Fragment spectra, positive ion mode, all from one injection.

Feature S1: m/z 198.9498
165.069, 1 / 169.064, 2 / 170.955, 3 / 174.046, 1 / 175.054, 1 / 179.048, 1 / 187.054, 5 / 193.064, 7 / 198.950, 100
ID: The ion is C6H4BrN2O+. Another ion of the same compound would help confirm this. Observed at 4.1 min.

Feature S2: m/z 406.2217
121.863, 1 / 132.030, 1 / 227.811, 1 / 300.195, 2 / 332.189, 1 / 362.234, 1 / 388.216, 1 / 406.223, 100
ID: Ion C22H32NO6+, likely [M+H]+ of C22H31NO6; structure open. Observed at 3.9 min.

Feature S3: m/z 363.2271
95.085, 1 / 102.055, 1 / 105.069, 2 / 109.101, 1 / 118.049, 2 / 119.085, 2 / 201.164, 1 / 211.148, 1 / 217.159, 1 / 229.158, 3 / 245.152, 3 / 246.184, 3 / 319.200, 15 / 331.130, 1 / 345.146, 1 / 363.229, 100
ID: Candidate ion formulas, none certain: C20H31N2O4+ (77% of fragment height). The first would be C20H30N2O4 as [M+H]+. Assuming C20H31N2O4+: fragment formulas: 319.200 C18H27N2O3+, 246.184 C16H24NO+, 245.152 C16H21O2+, 229.158 C16H21O+, 201.164 C15H21+, 119.085 C9H11+, 118.049 C4H8NO3+, 109.101 C8H13+, 105.069 C8H9+, 102.055 C4H8NO2+, 95.085 C7H11+. Observed at 3.7 min.

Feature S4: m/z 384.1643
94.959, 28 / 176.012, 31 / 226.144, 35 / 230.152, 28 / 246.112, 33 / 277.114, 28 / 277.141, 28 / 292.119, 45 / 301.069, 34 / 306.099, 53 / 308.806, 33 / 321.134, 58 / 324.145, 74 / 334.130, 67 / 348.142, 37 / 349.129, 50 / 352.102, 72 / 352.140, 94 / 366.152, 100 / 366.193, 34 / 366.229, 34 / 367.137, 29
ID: Tentative composition C18H26NO8+. The call may need more than this one scan. Observed at 4.2 min.

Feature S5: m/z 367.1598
322.139, 100 C15H20N3O5+ (CH3NO lost) / 367.155, 47 C16H23N4O6+ precursor
ID: Tentative composition C16H23N4O6+. (p = 0.76). Observed at 3.9 min.

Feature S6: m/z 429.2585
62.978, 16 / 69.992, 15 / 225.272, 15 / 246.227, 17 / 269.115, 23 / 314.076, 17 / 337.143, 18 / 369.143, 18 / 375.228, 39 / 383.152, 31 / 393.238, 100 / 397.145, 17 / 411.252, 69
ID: The ion is C21H37N2O7+. This scan alone may not settle the call. Observed at 3.8 min.

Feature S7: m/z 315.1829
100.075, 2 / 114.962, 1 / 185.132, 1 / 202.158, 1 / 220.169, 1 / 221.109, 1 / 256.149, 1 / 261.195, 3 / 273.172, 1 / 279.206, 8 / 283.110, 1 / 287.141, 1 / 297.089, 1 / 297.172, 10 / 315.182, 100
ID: Precursor loses H2O to 297.172, HCl to 279.206. Candidate ion formulas, none certain: C16H28ClN2O2+ (77% of fragment height). Observed at 3.8 min.

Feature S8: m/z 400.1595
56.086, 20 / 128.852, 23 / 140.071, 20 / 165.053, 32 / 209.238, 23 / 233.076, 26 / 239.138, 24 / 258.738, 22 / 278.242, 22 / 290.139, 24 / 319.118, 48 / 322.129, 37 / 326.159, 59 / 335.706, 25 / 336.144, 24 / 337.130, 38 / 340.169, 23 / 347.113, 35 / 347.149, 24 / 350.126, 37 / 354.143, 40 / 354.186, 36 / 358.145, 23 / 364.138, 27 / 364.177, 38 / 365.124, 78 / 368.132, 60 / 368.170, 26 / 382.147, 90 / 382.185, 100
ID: Tentative composition C18H26NO9+. Observed at 3.8 min.

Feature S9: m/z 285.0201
108.044, 11 C6H6NO+ / 156.011, 100 C6H6NO2S+ / 267.099, 5 / 268.104, 5
ID: Tentatively Sulfachloropyridazine, Nc1ccc(S(=O)(=O)Nc2ccc(Cl)nn2)cc1 or a related isomer (C10H9ClN4O2S, [M+H]+). This scan alone may not settle the call. (p = 0.65). Observed at 4.2 min.
Chance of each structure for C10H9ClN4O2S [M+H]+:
  0.47 Sulfachloropyridazine, Nc1ccc(S(=O)(=O)Nc2ccc(Cl)nn2)cc1
  0.15 Sulfaclozine, Nc1ccc(S(=O)(=O)Nc2cncc(Cl)n2)cc1
  0.38 not listed

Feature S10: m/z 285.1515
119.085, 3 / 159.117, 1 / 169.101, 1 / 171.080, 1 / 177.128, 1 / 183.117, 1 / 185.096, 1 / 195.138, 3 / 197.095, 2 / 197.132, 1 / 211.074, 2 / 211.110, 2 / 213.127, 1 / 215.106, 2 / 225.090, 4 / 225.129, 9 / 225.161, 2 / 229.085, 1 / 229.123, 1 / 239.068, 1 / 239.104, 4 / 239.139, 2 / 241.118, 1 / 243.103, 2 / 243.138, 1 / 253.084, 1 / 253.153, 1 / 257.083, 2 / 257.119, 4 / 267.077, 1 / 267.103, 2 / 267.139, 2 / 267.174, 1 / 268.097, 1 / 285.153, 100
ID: Precursor loses C2H4 to 257.119, C2H4O2 to 225.129. Low-mass fragments fit 119.085 C9H11+. Observed at 3.6 min.

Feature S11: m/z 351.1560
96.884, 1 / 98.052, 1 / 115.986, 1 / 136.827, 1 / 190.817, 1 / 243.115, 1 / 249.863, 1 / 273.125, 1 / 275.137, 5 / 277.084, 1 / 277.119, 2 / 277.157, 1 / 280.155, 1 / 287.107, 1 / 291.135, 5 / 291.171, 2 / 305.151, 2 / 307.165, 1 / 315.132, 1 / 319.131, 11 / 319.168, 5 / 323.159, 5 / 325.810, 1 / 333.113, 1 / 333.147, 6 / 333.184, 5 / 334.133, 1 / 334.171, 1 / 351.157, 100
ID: Reads as metal adduct ion. (p = 0.54). Observed at 3.8 min.

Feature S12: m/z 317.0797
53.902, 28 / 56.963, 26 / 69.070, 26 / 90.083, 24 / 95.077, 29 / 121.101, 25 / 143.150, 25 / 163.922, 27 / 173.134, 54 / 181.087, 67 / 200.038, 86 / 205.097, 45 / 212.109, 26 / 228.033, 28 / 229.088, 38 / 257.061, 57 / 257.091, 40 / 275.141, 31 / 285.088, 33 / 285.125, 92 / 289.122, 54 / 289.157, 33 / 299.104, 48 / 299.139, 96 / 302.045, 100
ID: Low-mass fragments fit 121.101 C9H13+, 69.070 C5H9+. Observed at 4.0 min.

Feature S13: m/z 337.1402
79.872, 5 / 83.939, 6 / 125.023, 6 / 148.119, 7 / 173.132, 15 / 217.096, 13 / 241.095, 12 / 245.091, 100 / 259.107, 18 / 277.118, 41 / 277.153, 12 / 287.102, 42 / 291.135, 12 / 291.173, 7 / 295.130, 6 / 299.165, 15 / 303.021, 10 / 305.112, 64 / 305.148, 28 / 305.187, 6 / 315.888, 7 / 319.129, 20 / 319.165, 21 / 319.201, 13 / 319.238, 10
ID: Precursor loses H2O to 319.129, CH4O to 305.112, CH2O2 to 291.135, C2H4O2 to 277.118. Low-mass fragments fit 173.132 C13H17+, 125.023 C6H5O3+. Candidate ion formulas, none certain: C16H21N2O6+ (67% of fragment height). Observed at 4.4 min.

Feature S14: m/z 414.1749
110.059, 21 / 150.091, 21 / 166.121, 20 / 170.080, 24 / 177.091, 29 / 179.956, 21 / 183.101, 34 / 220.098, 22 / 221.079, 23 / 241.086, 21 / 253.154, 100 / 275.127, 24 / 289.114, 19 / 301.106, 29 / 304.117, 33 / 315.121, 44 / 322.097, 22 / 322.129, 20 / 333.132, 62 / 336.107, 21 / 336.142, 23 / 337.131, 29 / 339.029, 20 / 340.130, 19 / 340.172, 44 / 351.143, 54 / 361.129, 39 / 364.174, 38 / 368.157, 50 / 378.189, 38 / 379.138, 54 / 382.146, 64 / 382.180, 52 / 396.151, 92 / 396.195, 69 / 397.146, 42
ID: Tentative composition C19H28NO9+. Observed at 4.2 min.

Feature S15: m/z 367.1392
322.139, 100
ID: Candidate ion formulas, none certain: C18H23O8+ (59% of fragment height). Observed at 3.9 min.

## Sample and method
Source given for the study: environmental samples
Instrument: LTQ Orbitrap Elite
Run details: extract: PPL solid-phase extraction; setting: coastal pier, diel sampling; method: positive mode DDA LC-MS/MS, LTQ Orbitrap Elite; material: seawater dissolved organic matter
Project: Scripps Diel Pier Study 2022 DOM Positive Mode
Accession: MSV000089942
